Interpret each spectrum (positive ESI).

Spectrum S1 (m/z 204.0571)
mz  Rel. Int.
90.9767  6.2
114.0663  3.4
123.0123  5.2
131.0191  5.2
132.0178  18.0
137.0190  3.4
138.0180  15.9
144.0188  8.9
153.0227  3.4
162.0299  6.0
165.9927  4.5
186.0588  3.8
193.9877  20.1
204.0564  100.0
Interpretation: Unknown. Retention 0.3 min.

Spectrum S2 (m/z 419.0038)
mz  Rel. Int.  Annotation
87.0441  3.0  C4H7O2+
89.0598  5.8  C4H9O2+
133.0862  2.6  C6H13O3+
221.0192  42.7  C6H11ClNaO5+
231.0611  2.0
238.9849  42.8  C6H10Cl2NaO4+
283.0478  2.1  C9H18Cl2NaO4+
419.0041  100.0  C12H19Cl3NaO8+ (precursor)
Interpretation: [M+Na]+ of C12H19Cl3O8; a weak lead is OCC1(OC2OC(CCl)C(Cl)C(O)C2O)OC(CCl)C(O)C1O or something close to it. Retention 2.2 min.
Structure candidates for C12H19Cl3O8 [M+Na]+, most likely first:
  0.17 OCC1OC(CCl)(OC2OC(CCl)C(Cl)C(O)C2O)C(O)C1O
  0.14 OCC1(OC2OC(CCl)C(Cl)C(O)C2O)OC(CCl)C(O)C1O
  0.11 Sucralose, OCC1OC(OC2(CCl)OC(CCl)C(O)C2O)C(O)C(O)C1Cl
  0.07 OC1C(CCl)OC(OC2(CCl)OC(CCl)C(O)C2O)C(O)C1O
  0.03 CC1(OC2OC(CO)C(Cl)C(O)C2O)OC(C(Cl)Cl)C(O)C1O
  0.48 not listed

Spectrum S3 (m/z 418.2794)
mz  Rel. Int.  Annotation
69.0701  8.7  C5H9+
95.0856  8.7  C7H11+
109.1014  32.0  C8H13+
119.0854  14.6  C9H11+
133.1008  11.6  C10H13+
135.1168  54.2  C10H15+
137.0962  7.5  C9H13O+
175.1481  34.7  C13H19+
193.1589  41.0  C13H21O+
205.0853  6.4  C12H13O3+
211.1693  100.0  C13H23O2+
293.1504  8.7
294.1588  8.2
418.2819  9.4  C21H40NO7+ (precursor)
Interpretation: Likely formula C21H36O7 ([M+NH4]+, ion C21H40NO7+). Retention 3.0 min.

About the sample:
Organism: Homo sapiens
Instrument: Q Exactive
Treatment: bacteriophage therapy with antibiotics
Time: day 31
Material: feces swab
Clinical group: Staphylococcus aureus device infection
Extract: ethanol-water (9:1)
Method: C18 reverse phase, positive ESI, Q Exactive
Data set: Bacteriophage
